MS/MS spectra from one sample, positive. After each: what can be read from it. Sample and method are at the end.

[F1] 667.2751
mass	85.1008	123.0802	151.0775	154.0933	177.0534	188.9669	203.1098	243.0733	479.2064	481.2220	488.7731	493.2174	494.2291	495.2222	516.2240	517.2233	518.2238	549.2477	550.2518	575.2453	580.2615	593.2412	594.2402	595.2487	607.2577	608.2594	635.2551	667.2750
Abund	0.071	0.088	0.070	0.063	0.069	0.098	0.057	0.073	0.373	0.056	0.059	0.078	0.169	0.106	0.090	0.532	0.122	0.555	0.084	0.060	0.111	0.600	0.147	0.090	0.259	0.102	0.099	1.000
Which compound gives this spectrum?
By mass alone: 123.0802 C8H11O+, 85.1008 C6H13+. Observed at 1557 s.

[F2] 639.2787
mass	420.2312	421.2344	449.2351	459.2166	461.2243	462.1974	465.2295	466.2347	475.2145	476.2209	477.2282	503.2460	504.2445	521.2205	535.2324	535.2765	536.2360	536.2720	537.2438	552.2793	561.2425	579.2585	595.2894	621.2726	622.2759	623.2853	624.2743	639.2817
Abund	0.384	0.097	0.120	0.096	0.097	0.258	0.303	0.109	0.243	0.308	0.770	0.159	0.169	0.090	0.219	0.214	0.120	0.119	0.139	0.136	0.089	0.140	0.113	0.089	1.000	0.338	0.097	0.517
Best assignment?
Best ion formula, uncertain: C36H39N4O7+. A better scan would help confirm this. (p = 0.72). Observed at 1555 s.
Fragment ions: 420.2312 = C30H30NO+; 449.2351 = C31H31NO2+•; 459.2166 = C30H27N4O+; 465.2295 = C34H29N2+; 475.2145 = C35H27N2+; 476.2209 = C32H30NO3+; 477.2282 = C30H29N4O2+; 503.2460 = C34H33NO3+•; 535.2324 = C32H31N4O4+; 536.2360 = C29H34N3O7+; 537.2438 = C29H35N3O7+•; 579.2585 = C34H35N4O5+ (loss of C2H4O2); 595.2894 = C35H39N4O5+ (loss of CO2); 622.2759 = C36H38N4O6+•; 639.2817 = precursor

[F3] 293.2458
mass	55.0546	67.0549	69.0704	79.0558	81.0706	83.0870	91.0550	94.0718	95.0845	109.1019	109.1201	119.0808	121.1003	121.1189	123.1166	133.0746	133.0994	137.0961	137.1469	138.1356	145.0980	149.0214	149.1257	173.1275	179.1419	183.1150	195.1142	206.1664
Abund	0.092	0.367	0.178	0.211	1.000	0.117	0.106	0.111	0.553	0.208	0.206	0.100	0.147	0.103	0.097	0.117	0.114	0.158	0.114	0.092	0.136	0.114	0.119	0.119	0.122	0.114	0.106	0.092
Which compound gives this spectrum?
Ion formula C19H33O2+; adduct and structure open. A better scan would help confirm this. (p = 0.98). Observed at 1564 s.
Fragment ions: 55.0546 = C4H7+; 67.0549 = C5H7+; 69.0704 = C5H9+; 81.0706 = C6H9+; 95.0845 = C7H11+; 109.1019 = C8H13+; 121.1003 = C9H13+; 123.1166 = C9H15+; 137.0961 = C9H13O+; 179.1419 = C12H19O+

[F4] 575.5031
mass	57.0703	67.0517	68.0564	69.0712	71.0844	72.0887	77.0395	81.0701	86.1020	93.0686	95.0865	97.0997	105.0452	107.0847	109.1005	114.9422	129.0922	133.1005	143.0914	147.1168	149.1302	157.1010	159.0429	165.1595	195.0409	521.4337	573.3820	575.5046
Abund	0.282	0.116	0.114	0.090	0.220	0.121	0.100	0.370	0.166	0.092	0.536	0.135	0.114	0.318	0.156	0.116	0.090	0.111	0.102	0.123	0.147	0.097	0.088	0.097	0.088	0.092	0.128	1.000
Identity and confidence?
Best ion formula, uncertain: C37H67O4+. A better scan would help confirm this. Observed at 1558 s.

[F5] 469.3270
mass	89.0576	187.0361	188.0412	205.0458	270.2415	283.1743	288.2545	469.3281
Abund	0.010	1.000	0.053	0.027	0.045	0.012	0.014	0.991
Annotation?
Best ion formula, uncertain: C28H46NaO4+. Another ion of the same compound would help confirm this. (p = 0.89). Observed at 1558 s.
Fragment ions: 187.0361 = C9H8NaO3+; 469.3281 = precursor

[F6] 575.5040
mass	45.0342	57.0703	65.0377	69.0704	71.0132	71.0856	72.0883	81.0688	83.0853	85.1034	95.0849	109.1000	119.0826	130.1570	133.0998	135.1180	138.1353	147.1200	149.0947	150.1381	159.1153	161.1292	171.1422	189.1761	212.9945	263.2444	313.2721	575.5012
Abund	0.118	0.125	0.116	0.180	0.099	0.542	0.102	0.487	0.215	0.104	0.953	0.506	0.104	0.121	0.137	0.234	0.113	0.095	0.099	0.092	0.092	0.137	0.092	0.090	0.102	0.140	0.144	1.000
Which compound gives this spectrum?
By mass alone: 95.0849 C7H11+, 83.0853 C6H11+, 71.0856 C5H11+, 71.0132 C3H3O2+, 65.0377 C5H5+, 57.0703 C4H9+. Observed at 1561 s.

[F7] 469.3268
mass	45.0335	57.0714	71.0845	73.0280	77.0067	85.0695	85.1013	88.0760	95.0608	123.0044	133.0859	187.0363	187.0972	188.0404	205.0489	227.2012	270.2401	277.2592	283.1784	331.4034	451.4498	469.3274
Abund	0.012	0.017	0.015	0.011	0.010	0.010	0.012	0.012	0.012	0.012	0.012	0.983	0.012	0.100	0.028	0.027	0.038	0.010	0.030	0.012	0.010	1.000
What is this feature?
Best ion formula, uncertain: C28H46NaO4+. Another ion of the same compound would help confirm this. (p = 0.89). Observed at 1557 s.
Fragment ions: 187.0363 = C9H8NaO3+; 469.3274 = precursor

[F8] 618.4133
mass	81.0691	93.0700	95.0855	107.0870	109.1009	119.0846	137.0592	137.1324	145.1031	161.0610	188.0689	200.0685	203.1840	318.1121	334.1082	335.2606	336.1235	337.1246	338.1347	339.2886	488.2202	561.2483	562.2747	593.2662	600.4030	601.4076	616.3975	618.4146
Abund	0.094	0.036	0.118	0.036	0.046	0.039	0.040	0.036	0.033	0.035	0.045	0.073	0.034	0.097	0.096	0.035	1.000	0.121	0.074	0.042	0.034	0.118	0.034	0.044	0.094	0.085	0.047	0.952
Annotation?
By mass alone: 95.0855 C7H11+, 81.0691 C6H9+. Observed at 1555 s.

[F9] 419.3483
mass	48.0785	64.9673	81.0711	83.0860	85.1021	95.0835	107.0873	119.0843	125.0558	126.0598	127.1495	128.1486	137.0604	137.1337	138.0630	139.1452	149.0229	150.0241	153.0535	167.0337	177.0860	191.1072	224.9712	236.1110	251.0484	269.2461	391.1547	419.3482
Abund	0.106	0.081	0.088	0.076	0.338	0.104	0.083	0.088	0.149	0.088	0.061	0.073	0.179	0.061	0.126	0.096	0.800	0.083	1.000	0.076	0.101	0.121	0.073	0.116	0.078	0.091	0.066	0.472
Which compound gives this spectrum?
Best ion formula, uncertain: C27H47O3+. A better scan would help confirm this. Observed at 1561 s.

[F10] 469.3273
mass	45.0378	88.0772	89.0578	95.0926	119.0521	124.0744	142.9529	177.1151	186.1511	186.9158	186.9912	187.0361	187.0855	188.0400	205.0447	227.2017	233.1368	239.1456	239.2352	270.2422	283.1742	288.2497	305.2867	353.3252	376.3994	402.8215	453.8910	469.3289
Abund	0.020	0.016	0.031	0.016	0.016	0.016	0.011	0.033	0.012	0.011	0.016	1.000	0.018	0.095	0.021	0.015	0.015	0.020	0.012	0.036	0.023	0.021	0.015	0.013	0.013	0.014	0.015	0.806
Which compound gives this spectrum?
Best ion formula, uncertain: C28H46NaO4+. Another ion of the same compound would help confirm this. (p = 0.89). Observed at 1555 s.
Fragment ions: 187.0361 = C9H8NaO3+; 469.3289 = precursor

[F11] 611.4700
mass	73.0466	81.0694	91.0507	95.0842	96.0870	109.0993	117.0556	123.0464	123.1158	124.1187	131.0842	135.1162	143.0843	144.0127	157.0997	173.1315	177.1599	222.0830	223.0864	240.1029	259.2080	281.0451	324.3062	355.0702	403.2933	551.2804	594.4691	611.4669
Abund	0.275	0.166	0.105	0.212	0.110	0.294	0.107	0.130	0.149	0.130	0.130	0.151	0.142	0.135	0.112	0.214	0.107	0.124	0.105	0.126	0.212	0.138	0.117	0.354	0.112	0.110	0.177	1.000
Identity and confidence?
By mass alone: 173.1315 C13H17+, 135.1162 C10H15+, 123.1158 C9H15+, 81.0694 C6H9+. Observed at 1561 s.

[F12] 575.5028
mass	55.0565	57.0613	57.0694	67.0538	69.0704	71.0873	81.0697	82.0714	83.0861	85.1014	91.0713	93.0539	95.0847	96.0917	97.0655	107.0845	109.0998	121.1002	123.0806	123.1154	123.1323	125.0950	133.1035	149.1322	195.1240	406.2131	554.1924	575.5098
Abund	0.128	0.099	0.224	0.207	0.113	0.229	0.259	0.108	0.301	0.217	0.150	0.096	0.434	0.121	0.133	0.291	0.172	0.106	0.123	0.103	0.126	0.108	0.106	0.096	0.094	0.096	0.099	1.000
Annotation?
By mass alone: 149.1322 C11H17+, 123.0806 C8H11O+, 121.1002 C9H13+, 95.0847 C7H11+, 93.0539 C3H9O3+, 85.1014 C6H13+, 81.0697 C6H9+, 67.0538 C5H7+, 57.0694 C4H9+. Observed at 1558 s.

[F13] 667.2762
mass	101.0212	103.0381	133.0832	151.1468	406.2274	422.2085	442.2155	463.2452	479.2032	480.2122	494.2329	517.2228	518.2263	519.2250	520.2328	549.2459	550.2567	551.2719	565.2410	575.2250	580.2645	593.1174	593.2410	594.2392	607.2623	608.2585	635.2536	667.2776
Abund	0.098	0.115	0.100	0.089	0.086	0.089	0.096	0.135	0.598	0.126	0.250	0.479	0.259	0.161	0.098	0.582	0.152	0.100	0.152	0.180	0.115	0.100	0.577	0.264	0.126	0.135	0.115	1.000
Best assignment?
By mass alone: 103.0381 C4H7O3+. Observed at 1556 s.

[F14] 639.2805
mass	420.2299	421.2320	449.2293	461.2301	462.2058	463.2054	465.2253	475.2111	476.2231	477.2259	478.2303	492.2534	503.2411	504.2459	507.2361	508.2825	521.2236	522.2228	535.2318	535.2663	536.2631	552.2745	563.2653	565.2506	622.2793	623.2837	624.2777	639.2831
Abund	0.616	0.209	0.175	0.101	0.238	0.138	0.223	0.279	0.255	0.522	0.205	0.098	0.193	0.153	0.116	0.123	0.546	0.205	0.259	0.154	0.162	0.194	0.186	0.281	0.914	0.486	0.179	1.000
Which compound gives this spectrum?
Best ion formula, uncertain: C36H39N4O7+. A better scan would help confirm this. (p = 0.54). Observed at 1555 s.
Fragment ions: 461.2301 = C29H33O5+; 462.2058 = C31H28NO3+; 476.2231 = C35H28N2+•; 492.2534 = C33H34NO3+; 504.2459 = C29H34N3O5+; 508.2825 = C34H38NO3+; 522.2228 = C28H32N3O7+; 535.2318 = C32H31N4O4+; 552.2745 = C35H38NO5+ (loss of CHN3O2); 622.2793 = C36H38N4O6+•; 639.2831 = precursor

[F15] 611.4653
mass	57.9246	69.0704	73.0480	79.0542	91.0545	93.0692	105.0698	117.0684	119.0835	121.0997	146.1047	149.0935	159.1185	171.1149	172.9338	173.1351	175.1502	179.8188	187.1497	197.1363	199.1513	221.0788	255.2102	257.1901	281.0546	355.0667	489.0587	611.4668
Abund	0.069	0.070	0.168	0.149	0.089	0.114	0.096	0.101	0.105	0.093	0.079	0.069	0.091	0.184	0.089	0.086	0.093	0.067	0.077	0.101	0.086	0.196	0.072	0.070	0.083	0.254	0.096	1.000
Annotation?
By mass alone: 105.0698 C8H9+, 93.0692 C7H9+, 91.0545 C7H7+, 79.0542 C6H7+. Commonly read as 91.0545 (benzyl or tropylium), though other structures fit. Observed at 1565 s.

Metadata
Organism: Nepenthes x ventrata
MS platform: Bruker Daltonics maXis series
Sample: material: leaf blade; treatment: fed Drosophila melanogaster; extract: polar (methanol buffer); time: 72 h; method: concentrated injection, positive mode
Title: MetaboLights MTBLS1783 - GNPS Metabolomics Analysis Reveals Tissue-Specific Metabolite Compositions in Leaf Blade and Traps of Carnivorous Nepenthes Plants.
